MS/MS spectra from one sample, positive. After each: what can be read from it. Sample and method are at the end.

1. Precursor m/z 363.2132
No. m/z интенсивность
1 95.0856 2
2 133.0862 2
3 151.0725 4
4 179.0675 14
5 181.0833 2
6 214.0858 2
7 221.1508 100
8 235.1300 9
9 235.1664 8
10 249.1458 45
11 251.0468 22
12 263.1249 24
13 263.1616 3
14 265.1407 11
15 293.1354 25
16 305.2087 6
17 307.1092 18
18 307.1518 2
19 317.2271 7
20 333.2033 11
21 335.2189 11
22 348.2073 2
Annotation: Losses from the precursor: CO to 335.2189, CH2O to 333.2033. Retention time: 703 s.

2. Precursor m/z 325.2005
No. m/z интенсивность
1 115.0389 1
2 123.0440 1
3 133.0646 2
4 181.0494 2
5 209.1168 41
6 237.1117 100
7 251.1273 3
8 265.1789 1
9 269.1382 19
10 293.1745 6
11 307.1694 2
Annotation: Likely formula C18H28O5 ([M+H]+, ion C18H29O5+). Retention time: 704 s.
Peak assignments: 209.1168 C12H17O3+; 237.1117 C13H17O4+ (C5H12O lost); 269.1382 C14H21O5+ (C4H8 lost); 293.1745 C17H25O4+ (CH4O lost)

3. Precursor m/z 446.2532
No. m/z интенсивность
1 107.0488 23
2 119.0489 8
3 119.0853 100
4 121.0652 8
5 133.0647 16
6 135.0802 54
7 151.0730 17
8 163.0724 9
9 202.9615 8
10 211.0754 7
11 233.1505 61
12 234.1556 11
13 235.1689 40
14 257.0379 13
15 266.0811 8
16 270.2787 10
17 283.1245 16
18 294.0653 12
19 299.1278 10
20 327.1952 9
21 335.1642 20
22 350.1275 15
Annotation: Likely formula C25H32O6 ([M+NH4]+, ion C25H36NO6+). A better scan would help confirm this. Retention time: 706 s.
Peak assignments: 107.0488 C7H7O+; 119.0489 C8H7O+; 119.0853 C9H11+; 121.0652 C8H9O+; 133.0647 C9H9O+; 135.0802 C9H11O+; 211.0754 C14H11O2+; 235.1689 C15H23O2+; 299.1278 C18H19O4+; 327.1952 C21H27O3+; 335.1642 C22H23O3+

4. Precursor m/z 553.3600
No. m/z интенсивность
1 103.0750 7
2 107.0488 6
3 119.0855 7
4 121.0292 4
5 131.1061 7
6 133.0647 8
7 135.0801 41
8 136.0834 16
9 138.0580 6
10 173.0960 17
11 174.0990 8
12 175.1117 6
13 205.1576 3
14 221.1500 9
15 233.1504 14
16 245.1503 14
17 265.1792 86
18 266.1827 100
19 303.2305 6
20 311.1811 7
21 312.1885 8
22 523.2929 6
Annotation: Small ions: 119.0855 C9H11+. Tentative formulas, best first: C26H54N2O8P+ (93% of fragment height). Retention time: 707 s.

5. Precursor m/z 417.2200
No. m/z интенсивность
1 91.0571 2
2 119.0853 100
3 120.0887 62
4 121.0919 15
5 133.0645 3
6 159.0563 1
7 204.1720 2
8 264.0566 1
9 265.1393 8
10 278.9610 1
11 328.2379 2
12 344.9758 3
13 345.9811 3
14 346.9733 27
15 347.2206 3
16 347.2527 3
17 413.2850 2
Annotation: Small ions: 119.0853 C9H11+. Tentative formulas, best first: C23H33N2O3S+ (52% of fragment height). Retention time: 711 s.

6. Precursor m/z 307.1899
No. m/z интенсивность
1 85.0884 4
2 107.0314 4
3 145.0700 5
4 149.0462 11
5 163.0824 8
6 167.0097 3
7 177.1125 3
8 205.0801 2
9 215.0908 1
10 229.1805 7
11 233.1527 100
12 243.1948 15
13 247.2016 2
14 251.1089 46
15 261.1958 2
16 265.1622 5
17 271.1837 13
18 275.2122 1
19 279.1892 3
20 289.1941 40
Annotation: Best ion formula, uncertain: C18H27O4+. Retention time: 719 s.

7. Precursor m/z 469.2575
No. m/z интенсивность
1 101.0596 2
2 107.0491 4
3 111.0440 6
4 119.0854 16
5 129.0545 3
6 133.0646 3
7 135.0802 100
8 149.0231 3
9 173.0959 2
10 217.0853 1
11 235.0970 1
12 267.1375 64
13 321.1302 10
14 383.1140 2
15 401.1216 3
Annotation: Best ion formula, uncertain: C28H37O6+. A better scan would help confirm this. Retention time: 721 s.
Peak assignments: 111.0440 C6H7O2+; 119.0854 C9H11+; 135.0802 C9H11O+; 267.1375 C18H19O2+

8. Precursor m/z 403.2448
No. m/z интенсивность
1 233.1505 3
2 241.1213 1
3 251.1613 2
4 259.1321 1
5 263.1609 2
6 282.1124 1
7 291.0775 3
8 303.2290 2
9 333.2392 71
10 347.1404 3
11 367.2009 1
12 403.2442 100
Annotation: Best ion formula, uncertain: C22H36NaO5+. Another ion of the same compound would help confirm this. Retention time: 725 s.
Peak assignments: 233.1505 C13H22NaO2+; 333.2392 C19H34NaO3+ (C3H2O2 lost); 403.2442 C22H36NaO5+ precursor

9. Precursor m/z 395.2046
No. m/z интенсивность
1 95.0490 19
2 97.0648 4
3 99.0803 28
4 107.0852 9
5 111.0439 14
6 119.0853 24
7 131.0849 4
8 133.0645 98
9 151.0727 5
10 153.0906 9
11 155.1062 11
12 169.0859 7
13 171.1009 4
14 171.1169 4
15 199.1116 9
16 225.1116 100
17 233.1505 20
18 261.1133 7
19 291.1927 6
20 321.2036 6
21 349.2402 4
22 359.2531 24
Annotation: Small ions: 119.0853 C9H11+, 111.0439 C6H7O2+, 107.0852 C8H11+, 99.0803 C6H11O+, 95.0490 C6H7O+. Retention time: 731 s.

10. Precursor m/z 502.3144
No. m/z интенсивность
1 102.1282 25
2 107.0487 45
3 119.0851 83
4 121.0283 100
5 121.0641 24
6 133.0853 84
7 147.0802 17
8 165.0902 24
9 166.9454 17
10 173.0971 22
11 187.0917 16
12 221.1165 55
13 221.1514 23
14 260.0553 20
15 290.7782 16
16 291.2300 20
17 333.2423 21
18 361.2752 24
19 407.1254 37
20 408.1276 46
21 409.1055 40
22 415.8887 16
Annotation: Best ion formula, uncertain: C29H44NO6+. A better scan would help confirm this. Retention time: 732 s.
Peak assignments: 102.1282 C6H16N+; 107.0487 C7H7O+; 119.0851 C9H11+; 121.0283 C7H5O2+; 121.0641 C8H9O+; 147.0802 C10H11O+; 165.0902 C10H13O2+; 221.1165 C13H17O3+; 260.0553 C13H10NO5+; 333.2423 C21H33O3+; 361.2752 C26H35N+•

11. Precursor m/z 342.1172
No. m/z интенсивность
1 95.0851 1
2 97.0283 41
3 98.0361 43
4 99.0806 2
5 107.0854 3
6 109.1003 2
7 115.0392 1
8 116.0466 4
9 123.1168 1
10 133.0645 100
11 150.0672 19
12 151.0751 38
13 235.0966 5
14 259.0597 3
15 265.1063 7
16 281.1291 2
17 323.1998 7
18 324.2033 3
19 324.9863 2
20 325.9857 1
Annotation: Tentative formulas, best first: C15H20NO8+ (87% of fragment height). If C15H20NO8+: fragments: 265.1063 C14H17O5+, 235.0966 C13H15O4+, 151.0751 C9H11O2+, 133.0645 C9H9O+, 97.0283 C5H5O2+. Retention time: 733 s.

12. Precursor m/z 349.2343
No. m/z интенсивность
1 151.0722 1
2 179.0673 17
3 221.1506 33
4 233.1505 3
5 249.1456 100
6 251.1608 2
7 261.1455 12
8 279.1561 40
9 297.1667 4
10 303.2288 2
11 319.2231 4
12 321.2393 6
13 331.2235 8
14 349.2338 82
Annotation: Tentative formulas, best first: C19H34NaO4+ (95% of fragment height). Retention time: 743 s.

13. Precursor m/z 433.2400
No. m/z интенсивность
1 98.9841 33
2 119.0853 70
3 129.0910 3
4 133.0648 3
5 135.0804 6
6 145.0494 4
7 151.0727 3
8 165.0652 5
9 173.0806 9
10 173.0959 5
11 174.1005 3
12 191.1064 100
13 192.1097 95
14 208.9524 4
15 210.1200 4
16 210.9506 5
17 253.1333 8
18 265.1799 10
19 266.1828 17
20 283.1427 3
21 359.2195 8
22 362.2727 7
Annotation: Small ions: 135.0804 C9H11O+, 119.0853 C9H11+. Retention time: 746 s.

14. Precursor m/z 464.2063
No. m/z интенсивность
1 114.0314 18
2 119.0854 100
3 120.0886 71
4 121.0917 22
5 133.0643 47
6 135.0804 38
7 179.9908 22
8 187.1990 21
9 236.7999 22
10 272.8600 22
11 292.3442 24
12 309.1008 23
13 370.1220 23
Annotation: Small ions: 135.0804 C9H11O+, 119.0854 C9H11+. Retention time: 747 s.

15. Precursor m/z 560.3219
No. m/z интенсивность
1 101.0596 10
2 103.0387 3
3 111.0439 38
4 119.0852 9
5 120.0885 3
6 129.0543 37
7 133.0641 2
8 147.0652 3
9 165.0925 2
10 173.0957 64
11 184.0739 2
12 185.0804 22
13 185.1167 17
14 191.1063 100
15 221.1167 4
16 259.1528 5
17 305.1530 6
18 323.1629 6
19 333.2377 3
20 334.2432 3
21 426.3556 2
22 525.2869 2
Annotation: Likely formula C31H42O8 ([M+NH4]+, ion C31H46NO8+). Likely class: Benzene and substituted derivatives. Retention time: 751 s.
Peak assignments: 101.0596 C5H9O2+; 111.0439 C6H7O2+; 119.0852 C9H11+; 129.0543 C6H9O3+; 173.0957 C12H13O+; 185.0804 C9H13O4+; 185.1167 C10H17O3+; 191.1063 C12H15O2+; 221.1167 C13H17O3+; 259.1528 C13H23O5+; 305.1530 C21H21O2+; 323.1629 C21H23O3+

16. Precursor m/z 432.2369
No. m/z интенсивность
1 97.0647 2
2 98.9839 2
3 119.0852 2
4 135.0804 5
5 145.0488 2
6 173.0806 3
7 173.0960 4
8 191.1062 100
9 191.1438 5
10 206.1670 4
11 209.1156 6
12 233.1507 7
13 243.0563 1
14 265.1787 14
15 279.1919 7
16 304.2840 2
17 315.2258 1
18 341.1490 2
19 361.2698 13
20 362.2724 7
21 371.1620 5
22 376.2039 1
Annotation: [M+NH4]+ of C24H30O6; a weak lead is CC(C)(c1ccc(OCC(O)COCC2CO2)cc1)c1ccc(OCC2CO2)cc1 or something close to it. Likely class: Benzene and substituted derivatives. Retention time: 754 s.
Peak assignments: 135.0804 C9H11O+; 191.1062 C12H15O2+; 191.1438 C13H19O+; 265.1787 C16H25O3+
Possible structures for C24H30O6 [M+NH4]+ (probability): CC(C)(c1ccc(OCC(O)COCC2CO2)cc1)c1ccc(OCC2CO2)cc1: 0.14; not listed: 0.86

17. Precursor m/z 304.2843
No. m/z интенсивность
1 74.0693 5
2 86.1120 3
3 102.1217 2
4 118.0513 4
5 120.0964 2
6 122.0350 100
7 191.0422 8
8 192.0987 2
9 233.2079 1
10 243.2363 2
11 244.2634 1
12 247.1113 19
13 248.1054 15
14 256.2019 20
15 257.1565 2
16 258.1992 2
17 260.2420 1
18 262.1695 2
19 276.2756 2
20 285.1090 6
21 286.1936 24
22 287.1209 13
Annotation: Best ion formula, uncertain: C17H38NO3+. A better scan would help confirm this. Retention time: 760 s.

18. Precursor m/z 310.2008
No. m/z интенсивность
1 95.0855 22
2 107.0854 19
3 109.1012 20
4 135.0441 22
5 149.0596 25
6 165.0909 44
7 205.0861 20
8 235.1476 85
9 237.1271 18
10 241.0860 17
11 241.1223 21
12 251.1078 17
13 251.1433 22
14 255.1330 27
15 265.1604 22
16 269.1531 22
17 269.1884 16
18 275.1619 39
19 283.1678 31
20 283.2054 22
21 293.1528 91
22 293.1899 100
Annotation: The ion is C17H28NO4+. A better scan would help confirm this. Much of the strong signal is not assigned to this ion. Retention time: 761 s.

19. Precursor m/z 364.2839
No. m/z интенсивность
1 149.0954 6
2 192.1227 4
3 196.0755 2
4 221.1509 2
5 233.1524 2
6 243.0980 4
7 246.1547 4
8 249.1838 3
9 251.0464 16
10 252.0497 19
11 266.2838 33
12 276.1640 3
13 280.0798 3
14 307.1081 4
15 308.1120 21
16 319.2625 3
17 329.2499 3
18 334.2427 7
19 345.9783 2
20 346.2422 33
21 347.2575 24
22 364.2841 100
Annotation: Best ion formula, uncertain: C22H38NO3+. Retention time: 762 s.

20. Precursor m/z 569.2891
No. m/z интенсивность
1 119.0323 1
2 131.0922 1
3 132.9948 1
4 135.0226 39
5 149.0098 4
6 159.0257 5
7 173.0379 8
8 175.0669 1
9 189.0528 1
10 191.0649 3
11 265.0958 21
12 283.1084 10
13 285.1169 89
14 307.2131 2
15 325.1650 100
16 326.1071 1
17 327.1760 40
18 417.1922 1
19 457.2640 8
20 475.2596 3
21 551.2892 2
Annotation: Best ion formula, uncertain: C36H41O6+. A better scan would help confirm this. Retention time: 766 s.

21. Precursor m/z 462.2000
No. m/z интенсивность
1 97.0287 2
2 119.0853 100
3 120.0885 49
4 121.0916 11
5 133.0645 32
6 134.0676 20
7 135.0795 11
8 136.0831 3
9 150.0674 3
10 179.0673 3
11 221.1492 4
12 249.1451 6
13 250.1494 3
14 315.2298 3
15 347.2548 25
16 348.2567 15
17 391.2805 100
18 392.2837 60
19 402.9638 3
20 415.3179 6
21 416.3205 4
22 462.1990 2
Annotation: Best ion formula, uncertain: C26H28N3O5+. A better scan would help confirm this. Retention time: 771 s.
Peak assignments: 119.0853 C9H11+; 133.0645 C9H9O+; 135.0795 C9H11O+; 462.1990 C26H28N3O5+ precursor

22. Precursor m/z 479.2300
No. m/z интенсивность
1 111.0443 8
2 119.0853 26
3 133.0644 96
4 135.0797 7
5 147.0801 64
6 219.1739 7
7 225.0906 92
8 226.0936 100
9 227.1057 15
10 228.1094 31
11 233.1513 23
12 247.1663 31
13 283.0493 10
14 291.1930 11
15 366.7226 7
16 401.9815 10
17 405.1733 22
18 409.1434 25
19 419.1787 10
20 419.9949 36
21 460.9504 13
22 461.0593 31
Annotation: Small ions: 119.0853 C9H11+, 111.0443 C6H7O2+. Retention time: 773 s.

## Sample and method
Organism: Homo sapiens
Instrument: LTQ Orbitrap Velos
Preparation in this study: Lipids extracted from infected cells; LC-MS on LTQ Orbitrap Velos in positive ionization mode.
Dose: MOI 5
Material: cells
Treatment: icSARS-CoV delta ORF6 mutant infection
Method: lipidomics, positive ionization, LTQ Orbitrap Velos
Strain: 2B4
Time: 12 h post-infection
Data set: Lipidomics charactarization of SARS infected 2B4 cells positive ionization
Tags: proteomics
